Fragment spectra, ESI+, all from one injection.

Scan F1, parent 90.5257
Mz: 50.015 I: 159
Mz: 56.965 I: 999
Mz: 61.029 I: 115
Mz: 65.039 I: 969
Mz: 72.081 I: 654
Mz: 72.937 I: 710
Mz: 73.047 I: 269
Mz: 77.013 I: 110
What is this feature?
Formula: undetermined. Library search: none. Retention 7.3 min.

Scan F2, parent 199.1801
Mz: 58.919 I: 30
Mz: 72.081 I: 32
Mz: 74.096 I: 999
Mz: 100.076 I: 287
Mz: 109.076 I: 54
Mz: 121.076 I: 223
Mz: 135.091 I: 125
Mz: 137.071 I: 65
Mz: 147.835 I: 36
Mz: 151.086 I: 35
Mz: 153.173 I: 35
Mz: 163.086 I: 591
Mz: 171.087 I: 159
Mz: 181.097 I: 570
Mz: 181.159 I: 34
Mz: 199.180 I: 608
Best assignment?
Ion C11H23N2O+, likely [M+H]+ of C11H22N2O; structure open. Retention 7.2 min.

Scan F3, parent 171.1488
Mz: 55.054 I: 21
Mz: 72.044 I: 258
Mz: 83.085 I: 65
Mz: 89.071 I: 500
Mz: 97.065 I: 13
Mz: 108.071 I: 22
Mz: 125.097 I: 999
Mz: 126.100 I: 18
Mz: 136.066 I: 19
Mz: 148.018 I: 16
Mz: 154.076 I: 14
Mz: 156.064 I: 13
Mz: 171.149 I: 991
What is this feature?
Ion C9H19N2O+, likely [M+H]+ of C9H18N2O; structure open. Retention 7.3 min.

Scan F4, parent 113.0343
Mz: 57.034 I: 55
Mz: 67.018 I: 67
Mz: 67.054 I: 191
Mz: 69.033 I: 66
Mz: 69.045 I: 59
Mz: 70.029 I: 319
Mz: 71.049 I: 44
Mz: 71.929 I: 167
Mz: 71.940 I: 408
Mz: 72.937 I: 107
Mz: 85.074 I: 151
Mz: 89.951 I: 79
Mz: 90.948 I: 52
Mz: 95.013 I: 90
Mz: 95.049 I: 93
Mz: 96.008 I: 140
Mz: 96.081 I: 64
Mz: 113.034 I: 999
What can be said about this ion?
Ion C4H5N2O2+, likely [M+H]+ of C4H4N2O2; structure open. Retention 7.3 min.

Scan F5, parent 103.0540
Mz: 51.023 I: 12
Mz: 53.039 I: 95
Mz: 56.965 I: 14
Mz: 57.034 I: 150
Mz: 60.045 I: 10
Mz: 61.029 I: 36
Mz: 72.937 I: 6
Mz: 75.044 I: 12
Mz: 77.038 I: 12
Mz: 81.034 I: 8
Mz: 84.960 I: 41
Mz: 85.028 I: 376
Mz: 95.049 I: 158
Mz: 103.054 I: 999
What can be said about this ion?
Composition C8H7+; not identified further. A better scan would help confirm this. Retention 7.3 min.

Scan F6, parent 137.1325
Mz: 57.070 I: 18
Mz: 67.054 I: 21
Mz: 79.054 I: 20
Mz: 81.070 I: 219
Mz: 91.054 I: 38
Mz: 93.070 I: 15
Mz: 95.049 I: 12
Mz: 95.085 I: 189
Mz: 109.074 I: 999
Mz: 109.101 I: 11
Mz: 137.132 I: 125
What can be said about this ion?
Composition C10H17+; not identified further. Much of the strong signal is not assigned to this ion. Retention 7.3 min.

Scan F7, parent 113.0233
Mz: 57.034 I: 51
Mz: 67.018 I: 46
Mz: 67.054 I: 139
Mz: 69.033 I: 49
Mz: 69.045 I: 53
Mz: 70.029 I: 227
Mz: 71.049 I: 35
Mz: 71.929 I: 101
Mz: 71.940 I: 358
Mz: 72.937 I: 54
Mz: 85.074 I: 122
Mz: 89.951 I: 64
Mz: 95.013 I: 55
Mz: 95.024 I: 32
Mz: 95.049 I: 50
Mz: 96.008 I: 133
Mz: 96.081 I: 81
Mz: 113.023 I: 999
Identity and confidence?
Ion C5H5O3+, likely [M+H]+ of C5H4O3; structure open. Retention 7.3 min.

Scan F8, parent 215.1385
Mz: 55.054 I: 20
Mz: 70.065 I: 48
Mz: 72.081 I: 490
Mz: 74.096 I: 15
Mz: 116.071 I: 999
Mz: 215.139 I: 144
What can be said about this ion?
[M+H]+ of C10H18N2O3; probably Valylproline, CC(C)C(N)C(=O)N1CCCC1C(=O)O or a near isomer. Class: Carboxylic acids and derivatives. Retention 7.3 min.
Possible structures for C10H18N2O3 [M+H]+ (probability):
Valylproline, CC(C)C(N)C(=O)N1CCCC1C(=O)O 77%
something else 23%
Fragment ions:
70.065 C4H8N+
72.081 C4H10N+
116.071 C5H10NO2+ (loss of C5H9NO)
215.139 precursor

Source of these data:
Organism: Homo sapiens
Sample metadata: method: LC-MS/MS positive, data-dependent MS2 setting IE2; material: breast milk
Dataset: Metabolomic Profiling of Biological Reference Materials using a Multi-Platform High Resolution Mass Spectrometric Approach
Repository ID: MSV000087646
